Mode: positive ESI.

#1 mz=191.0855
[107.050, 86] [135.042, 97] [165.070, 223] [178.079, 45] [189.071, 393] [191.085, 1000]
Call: Tentative composition C15H11+. It comes off at 5.1 min.

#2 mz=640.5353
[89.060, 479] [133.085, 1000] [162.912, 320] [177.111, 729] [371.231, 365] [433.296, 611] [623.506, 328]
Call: [M+NH4]+ of C34H70O9; a weak lead is CCCCCCCCCCCCCCCCCCOCCOCCOCCOCCOCCOCCOCCOCCO or something close to it. Class: Organooxygen compounds. It comes off at 9.9 min.
Peaks: 623.506 = C34H71O9+ loss of NH3
Chance of each structure for C34H70O9 [M+NH4]+: CCCCCCCCCCCCCCCCCCOCCOCCOCCOCCOCCOCCOCCOCCO: 0.59 | something else: 0.41

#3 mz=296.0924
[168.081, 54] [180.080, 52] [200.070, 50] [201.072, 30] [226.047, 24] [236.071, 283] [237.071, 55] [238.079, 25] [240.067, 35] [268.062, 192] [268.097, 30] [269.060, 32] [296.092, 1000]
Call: Tentative composition C17H14NO4+. It comes off at 0.6 min.
Peaks: 168.081 = C12H10N+ | 180.080 = C13H10N+ | 200.070 = C12H10NO2+ loss of C5H4O2 | 236.071 = C15H10NO2+ loss of C2H4O2 | 268.062 = C15H10NO4+ loss of C2H4 | 268.097 = C16H14NO3+ loss of CO | 296.092 = precursor

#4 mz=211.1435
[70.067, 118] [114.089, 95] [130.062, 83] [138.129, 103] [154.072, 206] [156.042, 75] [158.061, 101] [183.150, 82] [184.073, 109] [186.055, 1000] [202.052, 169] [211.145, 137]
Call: Tentative composition C11H19N2O2+. Much of the strong signal is not assigned to this ion. It comes off at 0.6 min.

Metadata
Acquired on: maXis
Preparation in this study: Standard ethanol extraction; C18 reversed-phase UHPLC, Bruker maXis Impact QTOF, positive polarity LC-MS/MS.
Material: standard mix
Method: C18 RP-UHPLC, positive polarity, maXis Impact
Run type: standard
Project: GFOP - Food - Plate18 fermentedLQ
